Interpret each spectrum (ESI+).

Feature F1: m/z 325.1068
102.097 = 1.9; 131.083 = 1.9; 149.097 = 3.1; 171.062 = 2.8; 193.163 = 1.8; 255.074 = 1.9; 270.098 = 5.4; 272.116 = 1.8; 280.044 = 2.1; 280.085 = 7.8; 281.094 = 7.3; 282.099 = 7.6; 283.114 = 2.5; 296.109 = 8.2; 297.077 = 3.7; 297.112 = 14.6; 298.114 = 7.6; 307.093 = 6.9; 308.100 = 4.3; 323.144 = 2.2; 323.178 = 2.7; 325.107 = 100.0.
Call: Tentative composition C19H17O5+. This scan alone may not settle the call. Retention 4.7 min.

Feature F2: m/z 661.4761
128.029 = 3.1; 183.042 = 2.0; 189.105 = 1.9; 189.172 = 2.0; 211.106 = 1.7 (C8H16N2NaO3+); 215.184 = 1.8; 262.237 = 2.1; 334.235 = 4.5 (C18H33NNaO3+); 359.277 = 1.8; 403.252 = 4.1; 421.186 = 1.8; 421.269 = 27.6; 422.268 = 5.2 (C24H38O6+•); 435.294 = 3.0; 521.438 = 2.1; 556.447 = 3.5; 557.445 = 1.7; 574.447 = 18.3; 575.459 = 3.4; 643.461 = 6.5; 644.454 = 1.7; 661.479 = 100.0 (C36H66N2NaO7+ precursor).
Call: C36H66N2NaO7+; most likely C36H66N2O7 as [M+Na]+. No structure assigned. Likely class: Carboxylic acids and derivatives. Retention 8.9 min.
Structure candidates for C36H66N2O7 [M+Na]+, most likely first: 0.43 CC(C)CCCCCCCC=CCCC(=O)OC(CCCCCCCCCCC(C)C)CC(=O)NCC(=O)NC(CO)C(=O)O | 0.57 none of these

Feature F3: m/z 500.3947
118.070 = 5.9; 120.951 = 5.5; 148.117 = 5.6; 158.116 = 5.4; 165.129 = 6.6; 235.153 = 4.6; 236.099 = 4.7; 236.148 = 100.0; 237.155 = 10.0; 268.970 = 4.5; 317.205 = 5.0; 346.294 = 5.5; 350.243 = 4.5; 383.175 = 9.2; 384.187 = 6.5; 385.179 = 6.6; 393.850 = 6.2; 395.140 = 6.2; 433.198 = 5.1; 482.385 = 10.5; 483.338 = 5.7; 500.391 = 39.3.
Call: Tentative composition C28H54NO6+. Retention 6.5 min.

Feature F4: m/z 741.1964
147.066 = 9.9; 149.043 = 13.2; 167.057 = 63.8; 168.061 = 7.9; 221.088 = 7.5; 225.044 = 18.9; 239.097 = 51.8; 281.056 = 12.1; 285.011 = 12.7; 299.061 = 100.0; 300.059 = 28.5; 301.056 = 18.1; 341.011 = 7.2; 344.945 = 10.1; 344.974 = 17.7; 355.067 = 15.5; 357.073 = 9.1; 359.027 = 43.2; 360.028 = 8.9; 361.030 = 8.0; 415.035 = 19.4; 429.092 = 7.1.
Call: Reads as siloxane background ion. Retention 9.0 min.

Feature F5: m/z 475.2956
147.114 = 3.5; 175.021 = 2.1; 251.046 = 99.9 (C12H12O4P+); 252.047 = 8.7; 307.109 = 100.0 (C16H20O4P+); 308.113 = 18.8; 363.170 = 52.6; 364.126 = 2.6; 364.173 = 11.3; 365.176 = 4.2.
Call: [M+H]+ of C28H43O4P; best candidate, uncertain: bis(2,4-ditert-butylphenyl) hydrogen phosphate, CC(C)(C)c1ccc(OP(=O)(O)Oc2ccc(C(C)(C)C)cc2C(C)(C)C)c(C(C)(C)C)c1. Likely class: Organic phosphoric acids and derivatives. This scan alone may not settle the call. Retention 7.1 min.
Structure candidates for C28H43O4P [M+H]+, most likely first: 0.51 bis(2,4-ditert-butylphenyl) hydrogen phosphate, CC(C)(C)c1ccc(OP(=O)(O)Oc2ccc(C(C)(C)C)cc2C(C)(C)C)c(C(C)(C)C)c1 | 0.49 none of these

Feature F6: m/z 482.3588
98.983 = 2.4; 104.070 = 2.0; 104.108 = 53.5 (C5H14NO+); 125.001 = 24.9 (C2H6O4P+); 139.076 = 2.7; 181.027 = 2.7; 184.073 = 100.0 (C5H15NO4P+); 185.076 = 5.0; 198.949 = 2.0; 245.079 = 2.2; 248.114 = 2.1; 253.902 = 2.3; 273.052 = 2.0; 339.290 = 3.5; 399.199 = 2.2; 482.361 = 17.5 (C24H53NO6P+ precursor).
Call: Likely the lipid LPC O-16:0 (C24H52NO6P, [M+H]+). Retention 6.2 min.

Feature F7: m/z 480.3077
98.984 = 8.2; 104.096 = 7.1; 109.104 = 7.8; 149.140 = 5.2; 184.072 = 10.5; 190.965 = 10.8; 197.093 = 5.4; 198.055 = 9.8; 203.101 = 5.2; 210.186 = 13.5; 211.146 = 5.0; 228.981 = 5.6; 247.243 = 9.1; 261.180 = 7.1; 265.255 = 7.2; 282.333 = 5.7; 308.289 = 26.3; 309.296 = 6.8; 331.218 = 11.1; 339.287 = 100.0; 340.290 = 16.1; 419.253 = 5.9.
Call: Tentative composition C23H47NO7P+. Retention 6.1 min.

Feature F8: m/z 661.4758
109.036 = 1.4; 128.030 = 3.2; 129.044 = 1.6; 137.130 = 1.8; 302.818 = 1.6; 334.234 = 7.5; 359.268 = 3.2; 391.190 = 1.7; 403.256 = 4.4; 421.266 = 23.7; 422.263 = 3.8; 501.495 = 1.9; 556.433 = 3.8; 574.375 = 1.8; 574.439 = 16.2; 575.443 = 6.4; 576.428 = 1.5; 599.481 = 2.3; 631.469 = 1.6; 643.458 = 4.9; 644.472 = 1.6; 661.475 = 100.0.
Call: Tentative composition C36H66N2NaO7+. Retention 8.9 min.

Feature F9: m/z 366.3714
102.090 = 2.0; 214.217 = 2.4; 284.294 = 100.0 (C18H38NO+ (loss of C6H10)); 285.297 = 13.1; 286.300 = 2.9; 366.372 = 12.8 (C24H48NO+ precursor).
Call: Likely N-cyclohexyloctadecanamide, CCCCCCCCCCCCCCCCCC(=O)NC1CCCCC1 or a close isomer (C24H47NO, [M+H]+). Likely class: Fatty Acyls. Retention 8.8 min.
Structure candidates for C24H47NO [M+H]+, most likely first: 0.77 N-cyclohexyloctadecanamide, CCCCCCCCCCCCCCCCCC(=O)NC1CCCCC1 | 0.23 none of these

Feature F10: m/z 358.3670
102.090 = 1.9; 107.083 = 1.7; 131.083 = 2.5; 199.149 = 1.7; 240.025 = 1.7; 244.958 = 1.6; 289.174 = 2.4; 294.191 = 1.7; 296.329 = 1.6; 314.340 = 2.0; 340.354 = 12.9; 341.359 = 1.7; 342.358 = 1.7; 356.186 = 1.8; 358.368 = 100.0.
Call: The ion is C22H48NO2+. This scan alone may not settle the call. Retention 6.7 min.

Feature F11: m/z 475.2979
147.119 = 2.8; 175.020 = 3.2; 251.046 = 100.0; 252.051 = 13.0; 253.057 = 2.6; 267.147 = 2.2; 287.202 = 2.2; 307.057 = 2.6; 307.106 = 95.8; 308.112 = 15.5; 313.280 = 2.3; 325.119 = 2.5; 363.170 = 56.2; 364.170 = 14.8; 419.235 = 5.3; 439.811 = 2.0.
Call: The ion is C28H44O4P+. This scan alone may not settle the call. Retention 7.1 min.

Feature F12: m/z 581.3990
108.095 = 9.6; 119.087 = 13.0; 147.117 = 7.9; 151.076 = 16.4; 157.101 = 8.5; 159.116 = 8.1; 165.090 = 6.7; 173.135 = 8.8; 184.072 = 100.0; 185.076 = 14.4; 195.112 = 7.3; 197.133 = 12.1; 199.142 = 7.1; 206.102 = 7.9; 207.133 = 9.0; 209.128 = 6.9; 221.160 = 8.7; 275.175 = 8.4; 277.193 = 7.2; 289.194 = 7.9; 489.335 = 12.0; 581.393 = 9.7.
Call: Low-mass fragments fit 157.101 C12H13+, 147.117 C11H15+. No confident formula. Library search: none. Retention 6.5 min.

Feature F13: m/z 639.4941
106.051 = 25.0; 116.040 = 5.7; 135.116 = 5.3; 143.044 = 8.7; 145.061 = 51.2 (C5H9N2O3+); 146.065 = 20.7; 149.135 = 6.0; 163.072 = 23.1 (C5H11N2O4+); 219.216 = 12.9; 237.221 = 100.0 (C16H29O+); 238.225 = 21.6; 249.217 = 5.9 (C12H29N2O3+); 266.249 = 49.0 (C17H32NO+); 267.251 = 17.1; 284.261 = 8.7; 294.241 = 41.0; 295.243 = 11.8; 310.231 = 6.2; 312.256 = 14.0 (C21H32N2+•); 381.277 = 29.4; 382.267 = 6.9; 399.284 = 9.1.
Call: C36H67N2O7+; most likely C36H66N2O7 as [M+H]+. No structure assigned. Likely class: Carboxylic acids and derivatives. This scan alone may not settle the call. Retention 8.9 min.
Structure candidates for C36H66N2O7 [M+H]+, most likely first: 0.27 CC(C)CCCCCCCC=CCCC(=O)OC(CCCCCCCCCCC(C)C)CC(=O)NCC(=O)NC(CO)C(=O)O | 0.10 CCCCCC=CCCCCCCCC(=O)OC(CCCCCCCC)CCCCCCC(=O)NCC(=O)NC(CO)C(=O)O | 0.63 none of these

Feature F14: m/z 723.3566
129.000 = 1.4; 135.123 = 1.2; 136.073 = 1.9; 162.060 = 1.2; 201.008 = 1.8; 205.025 = 1.5; 207.114 = 1.2; 267.229 = 1.2 (C15H32NaO2+); 289.143 = 2.7 (C17H21O4+); 340.227 = 1.2; 347.097 = 3.3 (C14H19O10+); 370.159 = 1.4; 382.862 = 1.4; 397.116 = 1.3; 456.203 = 1.4; 561.304 = 17.6 (C29H46NaO9+); 562.305 = 6.4; 563.305 = 3.0; 574.953 = 1.3; 583.020 = 1.4; 704.119 = 1.3; 723.359 = 100.0 (C35H56NaO14+ precursor).
Call: Tentative composition C35H56NaO14+. Retention 5.5 min.

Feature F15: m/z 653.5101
106.051 = 28.1; 109.102 = 11.5 (C8H13+); 121.102 = 8.8; 137.135 = 7.6; 145.061 = 94.2 (C5H9N2O3+); 149.132 = 7.9 (C11H17+); 163.070 = 12.7; 233.225 = 29.8; 234.228 = 7.0; 251.236 = 61.6 (C17H31O+); 252.233 = 18.1 (C16H30NO+); 280.263 = 100.0 (C18H34NO+); 281.265 = 16.1; 298.273 = 12.9; 308.257 = 81.9; 309.260 = 18.0; 326.267 = 21.1; 328.248 = 9.2 (C18H34NO4+); 395.291 = 52.2 (C22H39N2O4+); 396.290 = 11.0; 413.302 = 28.3 (C22H41N2O5+); 414.301 = 8.2.
Call: Tentatively CCCCCC=CCCCCCCCC(=O)OC(CCCCCCCC)CCCCCCCC(=O)NCC(=O)NC(CO)C(=O)O or a related isomer (C37H68N2O7, [M+H]+). Likely class: Carboxylic acids and derivatives. Retention 9.1 min.
Structure candidates for C37H68N2O7 [M+H]+, most likely first: 0.30 CC(C)CCCCCCCC=CCCC(=O)OC(CCCCCCCCCCCC(C)C)CC(=O)NCC(=O)NC(CO)C(=O)O | 0.08 CCCCCC=CCCCCCCCC(=O)OC(CCCCCCCC)CCCCCCCC(=O)NCC(=O)NC(CO)C(=O)O | 0.62 none of these

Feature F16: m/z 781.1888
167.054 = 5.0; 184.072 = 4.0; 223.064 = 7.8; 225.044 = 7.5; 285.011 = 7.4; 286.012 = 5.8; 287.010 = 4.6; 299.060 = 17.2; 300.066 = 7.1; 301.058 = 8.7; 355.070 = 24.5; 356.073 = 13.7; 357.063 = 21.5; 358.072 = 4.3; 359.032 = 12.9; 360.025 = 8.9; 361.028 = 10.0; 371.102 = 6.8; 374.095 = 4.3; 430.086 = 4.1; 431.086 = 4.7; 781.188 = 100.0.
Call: Reads as siloxane background ion. Retention 9.0 min.

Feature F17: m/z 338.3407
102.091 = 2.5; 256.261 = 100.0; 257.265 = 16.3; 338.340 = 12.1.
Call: The ion is C22H44NO+. This scan alone may not settle the call. Retention 8.3 min.

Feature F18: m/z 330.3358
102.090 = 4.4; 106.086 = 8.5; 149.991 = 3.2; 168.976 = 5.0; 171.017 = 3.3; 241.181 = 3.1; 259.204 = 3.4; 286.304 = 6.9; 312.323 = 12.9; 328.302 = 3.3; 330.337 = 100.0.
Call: Tentative composition C20H44NO2+. This scan alone may not settle the call. Retention 6.1 min.

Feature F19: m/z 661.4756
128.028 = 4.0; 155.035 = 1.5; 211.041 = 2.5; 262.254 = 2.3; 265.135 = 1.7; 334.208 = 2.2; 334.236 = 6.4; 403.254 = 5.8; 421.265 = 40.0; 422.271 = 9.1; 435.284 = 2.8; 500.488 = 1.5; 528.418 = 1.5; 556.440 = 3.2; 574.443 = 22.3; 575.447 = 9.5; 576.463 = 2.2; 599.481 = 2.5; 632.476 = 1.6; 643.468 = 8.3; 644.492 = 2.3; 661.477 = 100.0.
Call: C36H66N2NaO7+; most likely C36H66N2O7 as [M+Na]+. No structure assigned. Retention 8.9 min.

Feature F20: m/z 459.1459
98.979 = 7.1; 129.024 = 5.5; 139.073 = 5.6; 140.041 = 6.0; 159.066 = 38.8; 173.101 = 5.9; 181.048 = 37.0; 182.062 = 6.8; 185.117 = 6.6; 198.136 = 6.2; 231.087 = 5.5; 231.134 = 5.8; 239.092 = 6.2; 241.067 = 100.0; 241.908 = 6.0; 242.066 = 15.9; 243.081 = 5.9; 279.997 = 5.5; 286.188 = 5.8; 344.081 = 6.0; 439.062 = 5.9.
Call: The ion is C18H28NaO12+. Retention 3.2 min.

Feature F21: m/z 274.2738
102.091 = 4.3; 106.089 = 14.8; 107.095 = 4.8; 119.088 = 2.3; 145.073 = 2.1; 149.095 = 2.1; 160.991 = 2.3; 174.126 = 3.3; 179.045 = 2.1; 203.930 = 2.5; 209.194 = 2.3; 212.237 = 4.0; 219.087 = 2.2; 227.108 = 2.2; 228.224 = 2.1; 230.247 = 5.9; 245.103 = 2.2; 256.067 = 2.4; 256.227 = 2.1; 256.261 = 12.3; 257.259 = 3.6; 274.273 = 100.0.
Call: Tentative composition C16H36NO2+. Retention 4.9 min.

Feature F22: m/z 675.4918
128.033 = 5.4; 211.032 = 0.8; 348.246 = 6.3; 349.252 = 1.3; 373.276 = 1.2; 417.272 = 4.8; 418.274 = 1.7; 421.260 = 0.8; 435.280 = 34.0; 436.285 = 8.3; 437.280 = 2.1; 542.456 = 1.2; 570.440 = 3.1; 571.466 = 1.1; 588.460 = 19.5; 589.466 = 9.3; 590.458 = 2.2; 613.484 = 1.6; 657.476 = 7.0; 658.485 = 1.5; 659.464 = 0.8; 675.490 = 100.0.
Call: The ion is C37H68N2NaO7+. Retention 9.1 min.

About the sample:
Study organism: Coral
Instrument: Q Exactive
Data set: Coral Organelles
Tags: Coral, non-targted metabolomics
